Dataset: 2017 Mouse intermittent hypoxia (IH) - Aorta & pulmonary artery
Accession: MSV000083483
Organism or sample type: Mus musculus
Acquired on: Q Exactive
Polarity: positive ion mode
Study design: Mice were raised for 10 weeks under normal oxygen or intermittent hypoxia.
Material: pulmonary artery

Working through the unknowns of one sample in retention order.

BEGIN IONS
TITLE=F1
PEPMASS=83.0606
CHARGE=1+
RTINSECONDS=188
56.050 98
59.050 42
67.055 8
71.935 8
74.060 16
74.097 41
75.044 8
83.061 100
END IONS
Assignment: Neutral losses: HCN to 56.050. Tentatively Fomepizole, Cc1cn[nH]c1 (C4H6N2, [M+H]+).

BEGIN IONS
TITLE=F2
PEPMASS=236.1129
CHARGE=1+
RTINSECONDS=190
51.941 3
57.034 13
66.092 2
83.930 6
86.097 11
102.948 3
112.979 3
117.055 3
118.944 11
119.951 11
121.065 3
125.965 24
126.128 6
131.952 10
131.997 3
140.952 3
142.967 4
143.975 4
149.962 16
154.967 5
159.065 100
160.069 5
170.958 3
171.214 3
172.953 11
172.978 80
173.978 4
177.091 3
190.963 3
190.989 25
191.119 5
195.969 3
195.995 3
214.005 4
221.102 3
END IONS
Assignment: Fragments: 159.065 C7H11O4+, 57.034 C3H5O+. Tentatively triacetin, CC(=O)OCC(COC(C)=O)OC(C)=O (C9H14O6, [M+NH4]+). Some main peaks are unassigned, so the spectrum may be mixed.

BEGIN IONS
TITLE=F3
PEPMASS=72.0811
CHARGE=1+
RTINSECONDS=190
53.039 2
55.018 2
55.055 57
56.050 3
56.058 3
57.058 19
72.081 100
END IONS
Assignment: Neutral losses: NH3 to 55.055. Tentative composition C4H10N+. (p = 0.87)

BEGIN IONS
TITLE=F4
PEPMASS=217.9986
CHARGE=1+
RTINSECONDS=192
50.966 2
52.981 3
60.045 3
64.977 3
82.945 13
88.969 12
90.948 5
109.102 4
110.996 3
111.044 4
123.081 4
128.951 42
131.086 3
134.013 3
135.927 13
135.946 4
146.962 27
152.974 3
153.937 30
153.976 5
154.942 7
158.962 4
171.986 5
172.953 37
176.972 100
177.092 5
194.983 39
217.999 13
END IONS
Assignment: Likely inorganic or metal-containing ion. (p = 0.80)

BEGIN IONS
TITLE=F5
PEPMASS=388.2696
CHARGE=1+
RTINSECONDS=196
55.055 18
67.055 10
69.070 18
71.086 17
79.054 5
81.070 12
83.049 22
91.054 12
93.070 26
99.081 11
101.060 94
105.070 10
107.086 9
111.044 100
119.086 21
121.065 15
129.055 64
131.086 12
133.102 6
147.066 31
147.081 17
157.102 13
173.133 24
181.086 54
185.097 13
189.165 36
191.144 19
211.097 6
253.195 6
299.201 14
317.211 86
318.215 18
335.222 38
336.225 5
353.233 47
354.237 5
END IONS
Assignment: Neutral losses: H2O + NH3 to 353.233. Tentatively 6-keto-PGF1a, CCCCCC(O)C=CC1C(O)CC(O)C1CC(=O)CCCCC(=O)O (C20H34O6, [M+NH4]+). Likely class: Fatty Acyls. (p = 0.60).
Structure candidates for C20H34O6 [M+NH4]+, most likely first: 6-keto-PGF1a, CCCCCC(O)C=CC1C(O)CC(O)C1CC(=O)CCCCC(=O)O, p=0.60; CCCCCC(O)C=CC1C(O)CC2OC(C(O)CCCC(=O)O)CC21, p=0.05; CCCCCC=CCC(O)C=CC(O)C1CC(O)C(CCCC(=O)O)O1, p=0.04; other, p=0.31

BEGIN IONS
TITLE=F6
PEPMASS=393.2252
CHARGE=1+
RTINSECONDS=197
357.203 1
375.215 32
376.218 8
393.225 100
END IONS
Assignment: Neutral losses: H2O to 375.215. Tentatively 6-keto-PGF1a, CCCCCC(O)C=CC1C(O)CC(O)C1CC(=O)CCCCC(=O)O (C20H34O6, [M+Na]+). Likely class: Fatty Acyls. (p = 0.65).
Structure candidates for C20H34O6 [M+Na]+, most likely first: 6-keto-PGF1a, CCCCCC(O)C=CC1C(O)CC(O)C1CC(=O)CCCCC(=O)O, p=0.65; TXB2, CCCCCC(O)C=CC1OC(O)CC(O)C1CC=CCCCC(=O)O, p=0.12; 19R-Hydroxy-PGE1, CC(O)CCCC(O)C=CC1C(O)CC(=O)C1CCCCCCC(=O)O, p=0.06; other, p=0.17

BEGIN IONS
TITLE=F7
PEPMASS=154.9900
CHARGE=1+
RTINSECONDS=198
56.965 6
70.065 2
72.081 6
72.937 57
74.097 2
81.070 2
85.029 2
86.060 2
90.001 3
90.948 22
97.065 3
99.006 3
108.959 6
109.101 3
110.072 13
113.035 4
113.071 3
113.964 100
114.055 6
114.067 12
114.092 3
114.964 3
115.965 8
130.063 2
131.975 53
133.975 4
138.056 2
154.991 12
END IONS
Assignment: Likely iron adduct ion: FeC4H7N2O+. A better scan would help confirm this. (p = 0.86)

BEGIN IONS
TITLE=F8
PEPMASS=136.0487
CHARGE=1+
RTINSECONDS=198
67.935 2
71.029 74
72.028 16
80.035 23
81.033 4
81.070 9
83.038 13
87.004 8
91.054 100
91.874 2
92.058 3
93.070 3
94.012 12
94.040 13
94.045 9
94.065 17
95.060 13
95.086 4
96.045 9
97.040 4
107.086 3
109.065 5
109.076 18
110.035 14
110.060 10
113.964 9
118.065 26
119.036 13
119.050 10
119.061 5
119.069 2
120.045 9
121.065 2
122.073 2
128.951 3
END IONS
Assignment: Tentative composition C4H7N3NaO+. Another ion of the same compound would help confirm this.

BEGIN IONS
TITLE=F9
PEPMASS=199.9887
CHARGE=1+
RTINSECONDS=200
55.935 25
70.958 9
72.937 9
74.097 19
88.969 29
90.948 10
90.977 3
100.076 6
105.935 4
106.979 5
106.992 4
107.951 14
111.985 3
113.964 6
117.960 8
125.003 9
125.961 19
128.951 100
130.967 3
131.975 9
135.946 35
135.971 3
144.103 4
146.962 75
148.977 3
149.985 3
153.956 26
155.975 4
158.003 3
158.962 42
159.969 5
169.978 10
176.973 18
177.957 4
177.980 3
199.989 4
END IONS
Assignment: Likely inorganic or metal-containing ion. (p = 0.80)

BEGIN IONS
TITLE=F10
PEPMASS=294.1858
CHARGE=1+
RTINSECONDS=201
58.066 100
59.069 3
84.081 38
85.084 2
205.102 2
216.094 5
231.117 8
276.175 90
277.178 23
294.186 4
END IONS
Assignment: Neutral losses: H2O to 276.175. Peaks explained: 276.175 C20H22N+, 84.081 C5H10N+, 58.066 C3H8N+. Tentatively E-10-Hydroxyamitriptyline, CN(C)CCC=C1c2ccccc2CC(O)c2ccccc21 (C20H23NO, [M+H]+). Likely class: Dibenzocycloheptenes. (p = 0.70).
Structure candidates for C20H23NO [M+H]+, most likely first: E-10-Hydroxyamitriptyline, CN(C)CCC=C1c2ccccc2CC(O)c2ccccc21, p=0.70; CN(C)CCCC1(O)c2ccccc2C=Cc2ccccc21, p=0.07; other, p=0.23

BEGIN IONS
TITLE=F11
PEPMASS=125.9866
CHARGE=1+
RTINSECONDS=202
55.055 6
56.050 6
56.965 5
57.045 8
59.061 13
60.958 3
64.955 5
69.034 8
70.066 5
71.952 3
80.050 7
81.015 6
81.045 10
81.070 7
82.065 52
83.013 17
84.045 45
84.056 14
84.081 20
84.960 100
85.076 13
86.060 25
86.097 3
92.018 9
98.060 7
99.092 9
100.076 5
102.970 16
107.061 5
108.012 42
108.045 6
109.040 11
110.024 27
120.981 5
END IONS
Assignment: No confident match or formula.

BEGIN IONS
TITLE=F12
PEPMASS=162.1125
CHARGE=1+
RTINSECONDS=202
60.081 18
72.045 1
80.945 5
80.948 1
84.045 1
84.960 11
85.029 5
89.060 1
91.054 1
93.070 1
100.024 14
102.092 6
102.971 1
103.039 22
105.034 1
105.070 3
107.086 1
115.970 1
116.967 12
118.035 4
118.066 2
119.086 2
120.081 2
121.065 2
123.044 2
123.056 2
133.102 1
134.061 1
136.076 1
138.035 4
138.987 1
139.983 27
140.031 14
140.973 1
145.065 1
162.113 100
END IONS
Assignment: Neutral losses: C3H9N to 103.039, C2H4O2 to 102.092. The ion is C7H16NO3+.

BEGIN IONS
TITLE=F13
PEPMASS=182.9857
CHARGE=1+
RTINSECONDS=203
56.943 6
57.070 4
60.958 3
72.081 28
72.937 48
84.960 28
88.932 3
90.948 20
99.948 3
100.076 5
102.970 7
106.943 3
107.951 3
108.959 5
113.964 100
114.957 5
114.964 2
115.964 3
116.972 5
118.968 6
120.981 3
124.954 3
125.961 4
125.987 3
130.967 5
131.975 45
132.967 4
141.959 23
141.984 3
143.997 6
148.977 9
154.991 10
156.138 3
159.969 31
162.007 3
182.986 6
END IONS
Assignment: Likely inorganic or metal-containing ion. (p = 0.80)

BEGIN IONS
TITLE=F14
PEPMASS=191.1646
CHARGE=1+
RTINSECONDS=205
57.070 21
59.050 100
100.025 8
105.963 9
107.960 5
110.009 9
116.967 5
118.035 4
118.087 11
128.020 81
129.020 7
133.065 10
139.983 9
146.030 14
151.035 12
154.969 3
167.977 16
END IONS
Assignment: Ion C10H23O3+, likely [M+H]+ of C10H22O3; structure open. Some main peaks are unassigned, so the spectrum may be mixed.

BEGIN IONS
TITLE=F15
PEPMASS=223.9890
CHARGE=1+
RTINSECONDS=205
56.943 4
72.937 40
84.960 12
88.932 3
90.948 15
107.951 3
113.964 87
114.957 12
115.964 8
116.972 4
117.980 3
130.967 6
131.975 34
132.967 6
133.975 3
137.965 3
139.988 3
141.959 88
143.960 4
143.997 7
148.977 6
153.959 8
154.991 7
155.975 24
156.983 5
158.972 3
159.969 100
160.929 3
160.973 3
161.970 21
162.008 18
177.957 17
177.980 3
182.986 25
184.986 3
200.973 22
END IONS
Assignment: Likely inorganic or metal-containing ion. (p = 0.80)

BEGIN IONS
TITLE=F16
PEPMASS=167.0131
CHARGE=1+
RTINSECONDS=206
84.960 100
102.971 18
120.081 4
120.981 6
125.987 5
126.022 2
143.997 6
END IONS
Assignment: Likely inorganic or metal-containing ion. (p = 0.80)
